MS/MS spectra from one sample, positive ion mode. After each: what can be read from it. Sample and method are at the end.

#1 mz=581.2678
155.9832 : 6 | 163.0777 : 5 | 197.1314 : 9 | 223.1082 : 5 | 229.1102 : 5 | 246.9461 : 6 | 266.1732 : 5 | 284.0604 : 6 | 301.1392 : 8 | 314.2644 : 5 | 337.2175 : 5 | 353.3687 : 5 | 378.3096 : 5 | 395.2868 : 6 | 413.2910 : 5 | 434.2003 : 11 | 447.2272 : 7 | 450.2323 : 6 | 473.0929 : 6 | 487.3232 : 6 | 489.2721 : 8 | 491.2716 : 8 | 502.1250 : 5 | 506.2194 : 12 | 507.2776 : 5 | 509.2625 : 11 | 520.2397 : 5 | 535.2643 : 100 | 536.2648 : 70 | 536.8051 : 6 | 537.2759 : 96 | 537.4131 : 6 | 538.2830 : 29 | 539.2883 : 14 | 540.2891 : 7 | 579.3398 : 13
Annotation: Losses from the precursor: CO2 to 537.2759, CH2O2 to 535.2643. Ranked ion formulas (unconfirmed): C28H41N2O11+ 0.18. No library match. tR 670 s.

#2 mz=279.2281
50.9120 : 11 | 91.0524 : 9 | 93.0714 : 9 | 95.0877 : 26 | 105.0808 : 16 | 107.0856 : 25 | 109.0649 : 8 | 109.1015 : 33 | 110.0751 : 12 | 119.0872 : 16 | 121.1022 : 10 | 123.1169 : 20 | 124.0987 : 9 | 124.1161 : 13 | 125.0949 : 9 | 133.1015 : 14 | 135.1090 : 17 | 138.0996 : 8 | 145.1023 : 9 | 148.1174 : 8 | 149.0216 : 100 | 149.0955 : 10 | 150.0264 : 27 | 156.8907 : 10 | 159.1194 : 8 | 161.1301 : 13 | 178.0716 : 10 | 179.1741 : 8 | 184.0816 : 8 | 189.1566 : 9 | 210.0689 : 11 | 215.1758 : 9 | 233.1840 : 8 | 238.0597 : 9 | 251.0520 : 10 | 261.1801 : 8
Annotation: Composition C18H31O2+; not identified further. This scan alone may not settle the call. Some main peaks are unassigned, so the spectrum may be mixed. tR 675 s.

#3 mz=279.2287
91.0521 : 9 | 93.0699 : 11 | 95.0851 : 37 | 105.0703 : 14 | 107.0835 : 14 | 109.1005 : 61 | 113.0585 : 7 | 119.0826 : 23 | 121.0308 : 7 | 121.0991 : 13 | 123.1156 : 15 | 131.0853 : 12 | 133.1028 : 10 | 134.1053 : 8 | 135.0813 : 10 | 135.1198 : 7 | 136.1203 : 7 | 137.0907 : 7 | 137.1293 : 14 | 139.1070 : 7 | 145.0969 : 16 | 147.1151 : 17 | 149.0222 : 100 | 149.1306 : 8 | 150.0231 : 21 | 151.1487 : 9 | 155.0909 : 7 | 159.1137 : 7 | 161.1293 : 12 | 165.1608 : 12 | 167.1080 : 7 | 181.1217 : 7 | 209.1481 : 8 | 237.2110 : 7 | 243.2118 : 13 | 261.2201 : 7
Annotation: Best ion formula, uncertain: C18H31O2+. This scan alone may not settle the call. Some main peaks are unassigned, so the spectrum may be mixed. tR 676 s.

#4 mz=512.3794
53.9879 : 8 | 95.0848 : 7 C7H11+ | 108.0862 : 8 | 109.1240 : 8 | 110.1292 : 9 | 119.0862 : 8 C9H11+ | 127.8668 : 9 | 129.0518 : 9 | 135.1158 : 11 C10H15+ | 137.1321 : 7 C10H17+ | 140.0687 : 13 | 140.9249 : 9 | 142.0248 : 100 | 142.0636 : 9 | 147.1152 : 17 C11H15+ | 151.0750 : 10 | 155.0065 : 12 | 161.1315 : 14 C12H17+ | 198.1010 : 8 | 205.1199 : 8 | 215.9643 : 7 | 267.0853 : 8 | 283.1131 : 8 | 300.1379 : 7 C14H23NO4P+ | 323.2714 : 8 C17H40O3P+ | 333.2469 : 7 | 339.2940 : 7 | 341.3030 : 13 | 342.3127 : 9 | 356.2742 : 8 | 360.2737 : 7 | 369.3430 : 13 | 373.2311 : 7 | 375.2430 : 11 | 384.1077 : 8 | 479.2565 : 8
Annotation: Best ion formula, uncertain: C29H55NO4P+. This scan alone may not settle the call. Confidence 0.67. tR 681 s.

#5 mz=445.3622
96.0662 : 8 | 96.0857 : 8 | 111.0821 : 15 C7H11O+ | 119.0863 : 8 C9H11+ | 122.1073 : 8 | 123.0464 : 15 | 125.1305 : 8 | 126.0795 : 8 | 136.0734 : 21 | 147.0436 : 10 C9H7O2+ | 149.0917 : 25 | 150.0836 : 8 | 165.0527 : 23 C9H9O3+ | 165.0897 : 100 C10H13O2+ | 166.0920 : 13 | 169.1027 : 8 C13H13+ | 177.0546 : 8 C10H9O3+ | 177.0866 : 22 | 179.1768 : 8 | 189.1315 : 9 | 195.1217 : 8 | 202.1391 : 8 | 203.1075 : 26 C13H15O2+ | 203.1407 : 8 C14H19O+ | 204.0994 : 13 | 206.1263 : 15 | 217.1896 : 9 | 221.1209 : 15 | 229.1615 : 9 | 237.2110 : 10 | 294.2921 : 10 | 341.2156 : 10 | 345.2074 : 8 | 427.3522 : 12 C29H47O2+ (H2O lost) | 443.2945 : 13 | 443.3327 : 14
Annotation: Composition C29H49O3+; not identified further. This scan alone may not settle the call. Confidence 0.90. tR 686 s.

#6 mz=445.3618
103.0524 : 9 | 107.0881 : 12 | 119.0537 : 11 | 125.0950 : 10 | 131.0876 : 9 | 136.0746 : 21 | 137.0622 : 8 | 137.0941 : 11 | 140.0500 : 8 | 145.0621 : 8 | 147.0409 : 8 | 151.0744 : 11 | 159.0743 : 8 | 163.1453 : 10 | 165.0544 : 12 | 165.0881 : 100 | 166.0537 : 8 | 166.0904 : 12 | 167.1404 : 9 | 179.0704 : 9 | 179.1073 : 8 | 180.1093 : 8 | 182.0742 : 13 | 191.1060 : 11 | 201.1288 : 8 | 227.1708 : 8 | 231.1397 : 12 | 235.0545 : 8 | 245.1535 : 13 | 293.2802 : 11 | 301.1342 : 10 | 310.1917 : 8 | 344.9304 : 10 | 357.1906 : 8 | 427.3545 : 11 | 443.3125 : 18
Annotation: Best ion formula, uncertain: C29H49O3+. This scan alone may not settle the call. Some main peaks are unassigned, so the spectrum may be mixed. tR 688 s.

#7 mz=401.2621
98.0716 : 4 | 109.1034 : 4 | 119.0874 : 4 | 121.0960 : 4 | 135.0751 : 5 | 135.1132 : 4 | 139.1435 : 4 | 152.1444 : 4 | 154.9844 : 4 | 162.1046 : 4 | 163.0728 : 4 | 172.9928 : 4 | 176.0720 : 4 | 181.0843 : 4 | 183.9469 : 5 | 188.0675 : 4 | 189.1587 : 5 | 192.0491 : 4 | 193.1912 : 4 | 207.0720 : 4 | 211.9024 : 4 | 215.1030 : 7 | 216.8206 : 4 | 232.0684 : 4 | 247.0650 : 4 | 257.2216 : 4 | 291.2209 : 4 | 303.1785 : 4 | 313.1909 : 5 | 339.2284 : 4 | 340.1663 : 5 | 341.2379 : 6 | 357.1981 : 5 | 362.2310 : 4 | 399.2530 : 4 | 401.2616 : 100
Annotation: Best ion formula, uncertain: C23H38NaO4+. This scan alone may not settle the call. tR 690 s.

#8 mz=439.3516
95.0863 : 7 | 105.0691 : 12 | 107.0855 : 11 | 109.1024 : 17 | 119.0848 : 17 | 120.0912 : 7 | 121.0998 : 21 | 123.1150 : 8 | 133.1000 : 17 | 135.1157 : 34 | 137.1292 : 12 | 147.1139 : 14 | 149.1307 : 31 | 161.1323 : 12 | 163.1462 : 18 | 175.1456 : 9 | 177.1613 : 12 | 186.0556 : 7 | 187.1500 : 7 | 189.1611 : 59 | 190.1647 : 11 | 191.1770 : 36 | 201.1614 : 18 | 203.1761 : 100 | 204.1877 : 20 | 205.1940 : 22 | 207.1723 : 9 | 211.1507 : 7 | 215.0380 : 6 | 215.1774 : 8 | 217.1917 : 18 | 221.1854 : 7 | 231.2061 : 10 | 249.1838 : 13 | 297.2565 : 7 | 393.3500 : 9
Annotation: Composition C30H47O2+; not identified further. This scan alone may not settle the call. Some main peaks are unassigned, so the spectrum may be mixed. tR 692 s.

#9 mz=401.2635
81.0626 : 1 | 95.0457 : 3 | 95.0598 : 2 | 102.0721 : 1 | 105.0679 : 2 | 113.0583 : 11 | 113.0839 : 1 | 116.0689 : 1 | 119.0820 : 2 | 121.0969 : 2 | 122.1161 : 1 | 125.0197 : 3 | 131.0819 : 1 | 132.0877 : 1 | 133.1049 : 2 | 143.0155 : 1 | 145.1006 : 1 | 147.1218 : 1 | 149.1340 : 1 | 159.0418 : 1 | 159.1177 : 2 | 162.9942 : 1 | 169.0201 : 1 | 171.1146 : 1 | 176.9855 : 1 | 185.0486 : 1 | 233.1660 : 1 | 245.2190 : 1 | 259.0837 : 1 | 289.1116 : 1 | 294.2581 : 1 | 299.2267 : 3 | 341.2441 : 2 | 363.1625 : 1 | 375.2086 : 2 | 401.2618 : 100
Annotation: Losses from the precursor: C2H4O2 to 341.2441. Low-mass fragments fit 149.1340 C11H17+, 116.0689 C5H10NO2+. No formula scored well. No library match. tR 695 s.

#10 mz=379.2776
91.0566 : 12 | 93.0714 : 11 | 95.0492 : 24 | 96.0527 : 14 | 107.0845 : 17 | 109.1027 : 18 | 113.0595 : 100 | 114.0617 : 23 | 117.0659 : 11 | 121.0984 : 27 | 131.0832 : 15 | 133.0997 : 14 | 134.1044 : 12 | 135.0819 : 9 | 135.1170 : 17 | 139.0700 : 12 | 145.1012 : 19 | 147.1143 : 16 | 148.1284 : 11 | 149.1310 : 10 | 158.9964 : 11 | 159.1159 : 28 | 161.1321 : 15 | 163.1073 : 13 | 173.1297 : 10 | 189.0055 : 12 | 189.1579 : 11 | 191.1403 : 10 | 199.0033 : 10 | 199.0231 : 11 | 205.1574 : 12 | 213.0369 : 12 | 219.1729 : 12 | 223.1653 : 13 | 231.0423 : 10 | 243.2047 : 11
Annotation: Low-mass fragments fit 109.1027 C8H13+, 93.0714 C7H9+. Ranked ion formulas (unconfirmed): C18H39N2O6+ 0.11. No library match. tR 703 s.

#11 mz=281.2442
91.0532 : 28 C7H7+ | 93.0683 : 22 C7H9+ | 95.0857 : 52 C7H11+ | 96.0878 : 24 | 97.0634 : 27 C6H9O+ | 97.1003 : 64 C7H13+ | 105.0695 : 97 C8H9+ | 107.0857 : 53 C8H11+ | 109.1007 : 90 C8H13+ | 111.0797 : 19 C7H11O+ | 117.0726 : 20 | 119.0847 : 79 C9H11+ | 121.1009 : 52 C9H13+ | 123.0793 : 19 C8H11O+ | 123.1144 : 23 | 125.0953 : 18 C8H13O+ | 133.1014 : 91 C10H13+ | 134.1017 : 33 | 135.1150 : 34 C10H15+ | 137.0941 : 22 | 137.1326 : 23 C10H17+ | 147.1155 : 100 C11H15+ | 148.1203 : 18 | 149.0217 : 36 | 149.1316 : 36 C11H17+ | 151.1119 : 32 C10H15O+ | 161.1306 : 32 | 163.1458 : 21 | 165.1267 : 35 C11H17O+ | 175.1455 : 58 | 176.1507 : 20 | 179.1401 : 22 | 189.1596 : 31 | 221.2209 : 24 | 245.2241 : 54 C18H29+ (2 H2O lost) | 263.2328 : 22
Annotation: Composition C18H33O2+; not identified further. This scan alone may not settle the call. Confidence 0.96. tR 712 s.

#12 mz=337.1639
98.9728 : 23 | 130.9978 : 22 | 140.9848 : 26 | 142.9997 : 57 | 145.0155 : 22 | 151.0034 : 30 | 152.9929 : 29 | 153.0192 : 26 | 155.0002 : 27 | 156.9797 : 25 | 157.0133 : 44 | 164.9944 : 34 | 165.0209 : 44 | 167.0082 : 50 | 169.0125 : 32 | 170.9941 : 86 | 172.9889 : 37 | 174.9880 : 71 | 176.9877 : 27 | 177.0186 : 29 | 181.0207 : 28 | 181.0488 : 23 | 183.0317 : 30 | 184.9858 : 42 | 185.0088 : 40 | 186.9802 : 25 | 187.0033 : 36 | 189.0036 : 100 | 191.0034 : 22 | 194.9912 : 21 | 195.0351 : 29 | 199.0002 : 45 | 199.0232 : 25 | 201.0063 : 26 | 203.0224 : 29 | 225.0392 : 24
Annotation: Reads as metal adduct ion. Confidence 0.62. tR 713 s.

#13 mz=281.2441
91.0527 : 32 C7H7+ | 93.0716 : 35 C7H9+ | 95.0852 : 69 C7H11+ | 97.0996 : 28 C7H13+ | 105.0691 : 56 C8H9+ | 107.0867 : 60 C8H11+ | 109.1004 : 74 C8H13+ | 111.1175 : 15 C8H15+ | 117.0692 : 16 C9H9+ | 119.0852 : 79 C9H11+ | 121.1002 : 56 C9H13+ | 125.0944 : 23 C8H13O+ | 131.0836 : 17 | 133.1000 : 100 C10H13+ | 135.1169 : 51 C10H15+ | 137.0940 : 27 | 137.1303 : 38 | 147.1147 : 81 | 148.1159 : 18 | 149.0217 : 71 | 149.1311 : 28 C11H17+ | 151.1106 : 25 C10H15O+ | 151.1482 : 15 C11H19+ | 161.1307 : 33 | 163.1485 : 46 C12H19+ | 165.1249 : 42 | 165.1634 : 18 C12H21+ | 175.1464 : 34 | 176.1510 : 15 | 179.1402 : 18 | 179.1766 : 23 | 181.1547 : 19 | 189.1619 : 30 | 221.2244 : 25 C16H29+ (C2H4O2 lost) | 245.2226 : 40 | 263.2330 : 30
Annotation: Ion C18H33O2+, likely [M+H]+ of C18H32O2; structure open. Confidence 0.80. tR 715 s.

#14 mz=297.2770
91.0547 : 17 C7H7+ | 93.0701 : 27 C7H9+ | 95.0853 : 42 C7H11+ | 97.0645 : 31 C6H9O+ | 97.1013 : 25 C7H13+ | 105.0705 : 7 C8H9+ | 107.0855 : 75 C8H11+ | 108.0892 : 8 | 109.1008 : 46 C8H13+ | 110.1040 : 8 | 111.0797 : 25 C7H11O+ | 111.1167 : 14 C8H15+ | 121.1004 : 90 C9H13+ | 122.1047 : 10 | 123.1155 : 16 C9H15+ | 125.0957 : 14 C8H13O+ | 135.1158 : 100 C10H15+ | 136.1214 : 11 | 137.1306 : 11 C10H17+ | 139.1110 : 16 C9H15O+ | 149.1312 : 70 C11H17+ | 150.1342 : 18 | 153.1261 : 9 C10H17O+ | 163.1472 : 32 C12H19+ | 164.1536 : 7 | 165.1594 : 8 | 167.1427 : 7 C11H19O+ | 177.1613 : 30 | 181.1584 : 10 C12H21O+ | 191.1786 : 15 | 195.1710 : 12 | 205.1936 : 10 | 209.1890 : 7 C14H25O+ (C5H12O lost) | 247.2398 : 32 C18H31+ (CH6O2 lost) | 248.2409 : 8 | 265.2513 : 31 C18H33O+ (CH4O lost)
Annotation: A weak lead: FA 18:1 methyl ester, C19H36O2, [M+H]+. Confidence 0.57. tR 719 s.

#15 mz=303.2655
91.0544 : 29 C7H7+ | 93.0686 : 47 C7H9+ | 95.0853 : 31 C7H11+ | 105.0705 : 51 C8H9+ | 107.0863 : 51 C8H11+ | 109.1029 : 40 C8H13+ | 117.0709 : 37 C9H9+ | 119.0852 : 61 C9H11+ | 121.0617 : 31 | 121.1020 : 22 C9H13+ | 123.0793 : 22 C8H11O+ | 129.0672 : 19 | 131.0838 : 100 C10H11+ | 133.0999 : 52 C10H13+ | 135.0789 : 30 C9H11O+ | 135.1165 : 56 C10H15+ | 137.0955 : 50 C9H13O+ | 145.0999 : 59 C11H13+ | 147.1155 : 39 C11H15+ | 159.1149 : 29 | 161.1328 : 23 C12H17+ | 163.1102 : 18 C11H15O+ | 163.1456 : 18 | 173.1300 : 59 | 175.1530 : 21 | 177.1267 : 22 C12H17O+ | 177.1579 : 40 | 181.1221 : 20 | 187.1414 : 19 | 200.1575 : 23 | 201.1623 : 26 C15H21+ | 221.1860 : 19 | 259.2403 : 19 C19H31+ (C2H4O lost) | 285.2487 : 19 | 287.2332 : 19 | 303.2646 : 46
Annotation: Composition C21H35O+; not identified further. This scan alone may not settle the call. Confidence 0.96. tR 721 s.

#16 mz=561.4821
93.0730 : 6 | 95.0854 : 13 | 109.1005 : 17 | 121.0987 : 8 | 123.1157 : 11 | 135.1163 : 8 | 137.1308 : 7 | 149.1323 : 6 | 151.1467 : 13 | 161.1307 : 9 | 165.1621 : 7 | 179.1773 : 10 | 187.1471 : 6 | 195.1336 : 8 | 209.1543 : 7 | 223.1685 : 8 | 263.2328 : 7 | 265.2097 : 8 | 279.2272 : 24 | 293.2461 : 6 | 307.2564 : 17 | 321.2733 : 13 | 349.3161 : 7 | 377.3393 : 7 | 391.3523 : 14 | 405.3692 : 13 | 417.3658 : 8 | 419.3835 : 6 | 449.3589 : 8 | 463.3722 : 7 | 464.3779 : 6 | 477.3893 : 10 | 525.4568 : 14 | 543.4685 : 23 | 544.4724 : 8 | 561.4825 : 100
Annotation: Best ion formula, uncertain: C36H65O4+. This scan alone may not settle the call. tR 721 s.

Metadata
Sample origin: Homo sapiens
Instrument: maXis
Study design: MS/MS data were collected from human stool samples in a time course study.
Method: maXis instrument, MS/MS
Material: stool
Title: Human Stool Study from Human Stool
Accession: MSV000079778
